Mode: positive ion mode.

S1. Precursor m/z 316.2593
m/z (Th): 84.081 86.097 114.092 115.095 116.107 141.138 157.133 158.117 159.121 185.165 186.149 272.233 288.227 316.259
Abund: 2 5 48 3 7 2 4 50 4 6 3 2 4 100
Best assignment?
Fragments with one fitting formula: 86.097 C5H12N+. Candidate ion formulas, none certain: C16H34N3O3+ (89% of fragment height). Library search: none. Retention time: 0.5 min.

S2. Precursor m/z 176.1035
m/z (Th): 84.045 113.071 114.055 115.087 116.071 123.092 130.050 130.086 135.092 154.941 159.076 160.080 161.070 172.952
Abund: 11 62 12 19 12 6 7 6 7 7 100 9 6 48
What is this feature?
[M+H]+ of C6H13N3O3; best candidate, uncertain: Citrulline, NC(=O)NCCCC(N)C(=O)O. (p = 0.64). Retention time: 0.5 min.
Ranked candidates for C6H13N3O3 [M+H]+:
- Citrulline, NC(=O)NCCCC(N)C(=O)O 64%
- none of these 36%
Peaks:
- 159.076: C6H11N2O3+ (loss of NH3)
- 130.050: C5H8NO3+ (loss of CH6N2)
- 116.071: C5H10NO2+ (loss of CH4N2O)
- 115.087: C5H11N2O+ (loss of CH3NO2)
- 114.055: C5H8NO2+ (loss of CH6N2O)
- 113.071: C5H9N2O+ (loss of CH5NO2)
- 84.045: C4H6NO+ (loss of C2H8N2O2)

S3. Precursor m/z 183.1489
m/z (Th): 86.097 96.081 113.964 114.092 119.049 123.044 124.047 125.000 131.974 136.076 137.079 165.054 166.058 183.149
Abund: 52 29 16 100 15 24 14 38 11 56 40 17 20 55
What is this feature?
The ion is C10H19N2O+. This scan alone may not settle the call. Much of the strong signal is not assigned to this ion. Retention time: 0.4 min.

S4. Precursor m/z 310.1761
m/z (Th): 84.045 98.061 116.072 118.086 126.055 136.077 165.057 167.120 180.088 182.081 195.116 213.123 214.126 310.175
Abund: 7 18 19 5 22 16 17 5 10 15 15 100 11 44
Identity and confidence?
[M+H]+ of C15H23N3O4; probably Pro-Pro-Pro, O=C(O)C1CCCN1C(=O)C1CCCN1C(=O)C1CCCN1 or a near isomer. This scan alone may not settle the call. (p = 0.71). Retention time: 0.6 min.
Ranked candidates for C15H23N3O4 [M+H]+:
- Pro-Pro-Pro, O=C(O)C1CCCN1C(=O)C1CCCN1C(=O)C1CCCN1 71%
- none of these 29%
Peaks:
- 310.175: C15H24N3O4+ precursor
- 213.123: C10H17N2O3+ (loss of C5H7NO)
- 182.081: C9H12NO3+
- 165.057: C12H7N+•
- 126.055: C6H8NO2+
- 118.086: C5H12NO2+
- 84.045: C4H6NO+

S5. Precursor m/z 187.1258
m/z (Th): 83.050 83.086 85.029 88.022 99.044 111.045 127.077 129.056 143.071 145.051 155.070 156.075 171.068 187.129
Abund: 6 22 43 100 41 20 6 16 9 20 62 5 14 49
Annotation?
Likely inorganic or metal-containing ion. This scan alone may not settle the call. (p = 0.75). Retention time: 0.1 min.

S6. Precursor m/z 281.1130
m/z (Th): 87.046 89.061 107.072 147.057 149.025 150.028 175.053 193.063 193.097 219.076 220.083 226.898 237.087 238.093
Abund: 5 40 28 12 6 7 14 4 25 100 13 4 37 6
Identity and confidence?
Best ion formula, uncertain: C13H17N2O5+. This scan alone may not settle the call. (p = 0.70). Retention time: 0.2 min.
Ranked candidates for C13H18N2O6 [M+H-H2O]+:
- Cc1ccc(NC(=O)OCCO)cc1NC(=O)OCCO 21%
- none of these 79%
Peaks:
- 237.087: C11H13N2O4+ (loss of C2H4O)
- 219.076: C11H11N2O3+ (loss of C2H6O2)
- 193.097: C10H13N2O2+ (loss of C3H4O3)

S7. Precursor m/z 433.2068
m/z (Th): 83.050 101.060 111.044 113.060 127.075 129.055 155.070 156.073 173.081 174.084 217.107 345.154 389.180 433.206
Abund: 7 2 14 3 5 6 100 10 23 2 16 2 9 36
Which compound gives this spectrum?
[M+H]+ of C20H32O10; best candidate, uncertain: 1,4,7,14,17,20-hexaoxacyclohexacosane-8,13,21,26-tetrone, O=C1CCCCC(=O)OCCOCCOC(=O)CCCCC(=O)OCCOCCO1. (p = 0.67). Retention time: 0.2 min.
Ranked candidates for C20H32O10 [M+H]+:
- 1,4,7,14,17,20-hexaoxacyclohexacosane-8,13,21,26-tetrone, O=C1CCCCC(=O)OCCOCCOC(=O)CCCCC(=O)OCCOCCO1 67%
- none of these 33%
Peaks:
- 433.206: C20H33O10+ precursor
- 389.180: C18H29O9+ (loss of C2H4O)
- 217.107: C10H17O5+
- 173.081: C8H13O4+
- 129.055: C6H9O3+
- 127.075: C7H11O2+
- 111.044: C6H7O2+
- 83.050: C5H7O+

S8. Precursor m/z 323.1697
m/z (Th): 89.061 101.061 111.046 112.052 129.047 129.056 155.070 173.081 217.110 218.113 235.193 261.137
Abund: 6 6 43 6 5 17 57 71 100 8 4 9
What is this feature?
The ion is C14H27O8+. Much of the strong signal is not assigned to this ion. Retention time: 0.2 min.

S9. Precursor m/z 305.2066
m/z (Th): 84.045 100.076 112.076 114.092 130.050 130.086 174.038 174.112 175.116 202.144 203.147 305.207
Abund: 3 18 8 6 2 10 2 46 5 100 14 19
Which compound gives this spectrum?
Candidate ion formulas, none certain: C14H29N2O5+ (79% of fragment height). If right, neutral C14H28N2O5, [M+H]+. Under C14H29N2O5+: fragments: 202.144 C10H20NO3+, 174.112 C8H16NO3+, 130.086 C6H12NO2+, 114.092 C6H12NO+, 112.076 C6H10NO+, 100.076 C5H10NO+. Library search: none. Retention time: 0.4 min.

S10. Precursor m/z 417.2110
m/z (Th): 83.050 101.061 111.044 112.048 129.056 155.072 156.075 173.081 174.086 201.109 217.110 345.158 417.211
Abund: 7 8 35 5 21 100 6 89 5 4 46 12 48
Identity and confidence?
Best ion formula, uncertain: C20H33O9+. This scan alone may not settle the call. Much of the strong signal is not assigned to this ion. Retention time: 0.1 min.

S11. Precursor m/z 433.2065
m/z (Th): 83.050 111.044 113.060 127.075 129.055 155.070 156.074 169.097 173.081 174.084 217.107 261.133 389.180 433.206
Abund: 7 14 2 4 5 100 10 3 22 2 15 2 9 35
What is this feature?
[M+H]+ of C20H32O10; best candidate, uncertain: 1,4,7,14,17,20-hexaoxacyclohexacosane-8,13,21,26-tetrone, O=C1CCCCC(=O)OCCOCCOC(=O)CCCCC(=O)OCCOCCO1. Likely class: Carboxylic acids and derivatives. (p = 0.67). Retention time: 0.6 min.
Ranked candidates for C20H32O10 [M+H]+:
- 1,4,7,14,17,20-hexaoxacyclohexacosane-8,13,21,26-tetrone, O=C1CCCCC(=O)OCCOCCOC(=O)CCCCC(=O)OCCOCCO1 67%
- none of these 33%
Peaks:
- 433.206: C20H33O10+ precursor
- 389.180: C18H29O9+ (loss of C2H4O)
- 217.107: C10H17O5+
- 173.081: C8H13O4+
- 129.055: C6H9O3+
- 111.044: C6H7O2+
- 83.050: C5H7O+

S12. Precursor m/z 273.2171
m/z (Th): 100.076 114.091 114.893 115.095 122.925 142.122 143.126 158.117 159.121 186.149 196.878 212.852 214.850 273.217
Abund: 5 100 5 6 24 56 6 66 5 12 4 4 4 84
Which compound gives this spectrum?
Candidate ion formulas, none certain: C14H29N2O3+ (59% of fragment height). If right, neutral C14H28N2O3, [M+H]+. Under C14H29N2O3+: assigned ions: 186.149 C10H20NO2+, 158.117 C8H16NO2+, 142.122 C8H16NO+, 114.091 C6H12NO+, 100.076 C5H10NO+. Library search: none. Retention time: 0.3 min.

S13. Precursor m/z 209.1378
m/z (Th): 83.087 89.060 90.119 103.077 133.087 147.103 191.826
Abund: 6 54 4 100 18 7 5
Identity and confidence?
The ion is C9H21O5+. This scan alone may not settle the call. Retention time: 0.1 min.

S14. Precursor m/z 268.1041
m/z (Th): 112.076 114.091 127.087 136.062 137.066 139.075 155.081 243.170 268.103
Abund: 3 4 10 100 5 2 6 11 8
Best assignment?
Likely Adenosine, Nc1ncnc2c1ncn2C1OC(CO)C(O)C1O (C10H13N5O4, [M+H]+). (p = 0.87). Retention time: 0.6 min.
Ranked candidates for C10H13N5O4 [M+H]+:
- Adenosine, Nc1ncnc2c1ncn2C1OC(CO)C(O)C1O 87%
- none of these 13%
Peaks:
- 268.103: C10H14N5O4+ precursor
- 136.062: C5H6N5+ protonated adenine
- 127.087: C6H11N2O+
- 114.091: C6H12NO+

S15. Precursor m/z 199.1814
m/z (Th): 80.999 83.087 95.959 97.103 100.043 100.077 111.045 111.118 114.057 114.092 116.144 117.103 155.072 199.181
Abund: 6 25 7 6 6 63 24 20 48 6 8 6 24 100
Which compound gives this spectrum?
Best ion formula, uncertain: C11H23N2O+. This spectrum alone may not be enough to confirm it. Retention time: 0.2 min.

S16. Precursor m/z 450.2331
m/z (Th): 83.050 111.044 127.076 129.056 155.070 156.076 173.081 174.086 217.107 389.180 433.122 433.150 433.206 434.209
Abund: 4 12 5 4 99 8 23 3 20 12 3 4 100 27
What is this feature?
Likely 1,4,7,14,17,20-hexaoxacyclohexacosane-8,13,21,26-tetrone, O=C1CCCCC(=O)OCCOCCOC(=O)CCCCC(=O)OCCOCCO1 (C20H32O10, [M+NH4]+). (p = 0.74). Retention time: 0.3 min.
Ranked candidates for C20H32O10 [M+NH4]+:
- 1,4,7,14,17,20-hexaoxacyclohexacosane-8,13,21,26-tetrone, O=C1CCCCC(=O)OCCOCCOC(=O)CCCCC(=O)OCCOCCO1 74%
- none of these 26%
Peaks:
- 433.206: C20H33O10+ (loss of NH3)
- 389.180: C18H29O9+ (loss of C2H7NO)
- 217.107: C10H17O5+
- 173.081: C8H13O4+
- 127.076: C7H11O2+
- 111.044: C6H7O2+
- 83.050: C5H7O+

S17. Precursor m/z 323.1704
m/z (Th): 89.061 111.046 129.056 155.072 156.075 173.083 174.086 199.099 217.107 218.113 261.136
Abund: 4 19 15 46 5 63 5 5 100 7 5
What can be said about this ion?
The ion is C14H27O8+. Retention time: 0.2 min.

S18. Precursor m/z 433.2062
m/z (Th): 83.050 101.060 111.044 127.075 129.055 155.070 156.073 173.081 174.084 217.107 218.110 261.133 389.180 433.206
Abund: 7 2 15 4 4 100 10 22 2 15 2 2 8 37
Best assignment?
[M+H]+ of C20H32O10; best candidate, uncertain: 1,4,7,14,17,20-hexaoxacyclohexacosane-8,13,21,26-tetrone, O=C1CCCCC(=O)OCCOCCOC(=O)CCCCC(=O)OCCOCCO1. (p = 0.67). Retention time: 0.0 min.
Ranked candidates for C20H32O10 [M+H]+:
- 1,4,7,14,17,20-hexaoxacyclohexacosane-8,13,21,26-tetrone, O=C1CCCCC(=O)OCCOCCOC(=O)CCCCC(=O)OCCOCCO1 67%
- none of these 33%
Peaks:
- 433.206: C20H33O10+ precursor
- 389.180: C18H29O9+ (loss of C2H4O)
- 217.107: C10H17O5+
- 173.081: C8H13O4+
- 127.075: C7H11O2+
- 111.044: C6H7O2+
- 83.050: C5H7O+

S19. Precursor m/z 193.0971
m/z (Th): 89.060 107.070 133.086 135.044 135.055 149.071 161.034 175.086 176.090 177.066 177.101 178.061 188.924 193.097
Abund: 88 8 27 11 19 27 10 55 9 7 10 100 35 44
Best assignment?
Ion C10H13N2O2+, likely [M+H]+ of C10H12N2O2; structure open. (p = 0.84). Retention time: 0.6 min.
Peaks:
- 193.097: C10H13N2O2+ precursor
- 177.066: C9H9N2O2+ (loss of CH4)
- 175.086: C10H11N2O+ (loss of H2O)
- 149.071: C8H9N2O+ (loss of C2H4O)
- 135.055: C7H7N2O+ (loss of C3H6O)
- 135.044: C8H7O2+ (loss of C2H6N2)

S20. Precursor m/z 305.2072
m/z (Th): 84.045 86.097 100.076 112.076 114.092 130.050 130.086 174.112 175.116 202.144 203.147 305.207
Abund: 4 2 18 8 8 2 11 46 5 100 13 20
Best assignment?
Fragments with one fitting formula: 114.092 C6H12NO+, 112.076 C6H10NO+, 100.076 C5H10NO+. Candidate ion formulas, none certain: C14H29N2O5+ (82% of fragment height). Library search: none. Retention time: 0.6 min.

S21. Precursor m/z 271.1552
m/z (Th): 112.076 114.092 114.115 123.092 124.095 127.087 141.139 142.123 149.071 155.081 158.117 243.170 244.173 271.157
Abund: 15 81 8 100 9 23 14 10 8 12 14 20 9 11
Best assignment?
Ion C15H19N4O+, likely [M+H]+ of C15H18N4O; structure open. (p = 0.72). Retention time: 0.5 min.
Ranked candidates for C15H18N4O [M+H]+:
- 1,3-bis(5-amino-2-methylphenyl)urea, Cc1ccc(N)cc1NC(=O)Nc1cc(N)ccc1C 36%
- 1,3-bis(3-amino-4-methylphenyl)urea, Cc1ccc(NC(=O)Nc2ccc(C)c(N)c2)cc1N 9%
- 1,3-bis(3-amino-2-methylphenyl)urea, Cc1c(N)cccc1NC(=O)Nc1cccc(N)c1C 4%
- none of these 51%
Peaks:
- 271.157: C15H19N4O+ precursor
- 149.071: C8H9N2O+
- 127.087: C6H11N2O+
- 123.092: C7H11N2+
- 114.092: C6H12NO+
- 112.076: C6H10NO+

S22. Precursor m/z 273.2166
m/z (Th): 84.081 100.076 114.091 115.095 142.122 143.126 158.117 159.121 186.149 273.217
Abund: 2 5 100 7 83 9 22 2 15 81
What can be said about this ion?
Candidate ion formulas, none certain: C14H29N2O3+ (79% of fragment height). If right, neutral C14H28N2O3, [M+H]+. Under C14H29N2O3+: main product ions: 186.149 C10H20NO2+, 158.117 C8H16NO2+, 142.122 C8H16NO+, 114.091 C6H12NO+, 100.076 C5H10NO+. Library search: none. Retention time: 0.4 min.

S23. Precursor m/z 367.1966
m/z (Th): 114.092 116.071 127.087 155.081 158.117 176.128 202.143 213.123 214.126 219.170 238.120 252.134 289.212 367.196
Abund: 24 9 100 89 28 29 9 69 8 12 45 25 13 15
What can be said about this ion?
[M+H]+ of C17H26N4O5; probably NCC(=O)N1CCCC1C(=O)N1CCCC1C(=O)N1CCCC1C(=O)O or a near isomer. (p = 0.72). Retention time: 0.5 min.
Ranked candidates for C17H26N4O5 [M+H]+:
- NCC(=O)N1CCCC1C(=O)N1CCCC1C(=O)N1CCCC1C(=O)O 72%
- none of these 28%
Peaks:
- 367.196: C17H27N4O5+ precursor
- 252.134: C12H18N3O3+
- 238.120: C11H16N3O3+
- 219.170: C10H23N2O3+
- 213.123: C10H17N2O3+
- 202.143: C10H20NO3+
- 176.128: C8H18NO3+
- 158.117: C8H16NO2+
- 127.087: C6H11N2O+
- 116.071: C5H10NO2+
- 114.092: C6H12NO+

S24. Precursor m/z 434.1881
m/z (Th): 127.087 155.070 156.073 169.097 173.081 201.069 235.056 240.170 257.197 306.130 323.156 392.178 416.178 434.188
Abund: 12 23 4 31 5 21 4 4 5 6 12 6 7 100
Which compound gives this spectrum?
Ion C17H32N5O4S2+, likely [M+H]+ of C17H31N5O4S2; structure open. (p = 0.83). Retention time: 0.5 min.
Peaks:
- 434.188: C17H32N5O4S2+ precursor
- 416.178: C17H30N5O3S2+ (loss of H2O)
- 392.178: C15H30N5O3S2+ (loss of C2H2O)
- 323.156: C12H27N4O2S2+
- 306.130: C12H24N3O2S2+
- 257.197: C12H25N4O2+
- 240.170: C12H22N3O2+
- 201.069: C8H13N2O2S+
- 173.081: C8H13O4+
- 169.097: C8H13N2O2+
- 127.087: C6H11N2O+

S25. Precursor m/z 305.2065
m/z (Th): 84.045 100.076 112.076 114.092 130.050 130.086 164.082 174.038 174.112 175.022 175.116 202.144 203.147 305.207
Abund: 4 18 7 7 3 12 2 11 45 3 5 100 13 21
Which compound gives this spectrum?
Fragments with one fitting formula: 114.092 C6H12NO+, 100.076 C5H10NO+. Candidate ion formulas, none certain: C14H29N2O5+ (75% of fragment height). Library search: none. Retention time: 0.5 min.

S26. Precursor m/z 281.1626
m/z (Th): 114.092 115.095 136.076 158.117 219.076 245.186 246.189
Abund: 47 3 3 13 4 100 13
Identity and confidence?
Losses from the precursor: HCl to 245.186. Fragments with one fitting formula: 114.092 C6H12NO+. No formula scored well. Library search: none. Retention time: 0.6 min.

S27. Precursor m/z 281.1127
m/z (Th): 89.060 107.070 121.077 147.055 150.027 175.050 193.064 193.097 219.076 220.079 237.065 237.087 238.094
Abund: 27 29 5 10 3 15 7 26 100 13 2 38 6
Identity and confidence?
Candidate ion formulas, none certain: C13H17N2O5+ (71% of fragment height). If right, neutral C13H16N2O5, [M+H]+. Under C13H17N2O5+: fragments: 237.087 C11H13N2O4+, 219.076 C11H11N2O3+, 193.097 C10H13N2O2+, 175.050 C9H7N2O2+, 147.055 C8H7N2O+, 121.077 C7H9N2+, 107.070 C4H11O3+, 89.060 C4H9O2+. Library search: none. Retention time: 0.1 min.

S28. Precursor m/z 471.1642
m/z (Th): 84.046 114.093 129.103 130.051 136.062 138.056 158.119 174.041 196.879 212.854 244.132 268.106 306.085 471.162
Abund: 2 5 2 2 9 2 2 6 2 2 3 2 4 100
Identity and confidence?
Fragments with one fitting formula: 130.051 C5H8NO3+, 129.103 C6H13N2O+. No formula scored well. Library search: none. Retention time: 0.5 min.

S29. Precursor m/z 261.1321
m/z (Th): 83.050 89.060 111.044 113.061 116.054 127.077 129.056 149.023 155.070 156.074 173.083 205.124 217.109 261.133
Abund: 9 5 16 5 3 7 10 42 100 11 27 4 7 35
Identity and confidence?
Probably not a sample metabolite as such: magnesium adduct ion, MgC12H19N3O2+. (p = 0.65). Retention time: 0.1 min.

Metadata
Organism or sample type: Homo sapiens
Instrument: Q Exactive
Preparation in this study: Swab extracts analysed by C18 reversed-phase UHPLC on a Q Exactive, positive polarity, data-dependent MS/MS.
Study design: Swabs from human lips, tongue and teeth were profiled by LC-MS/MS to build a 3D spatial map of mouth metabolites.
Material: mouth swab
Method: C18 RP-UHPLC, Q Exactive, positive mode
Dataset: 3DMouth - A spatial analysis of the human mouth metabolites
Tags: Human, Swab, Mouth, Teeth
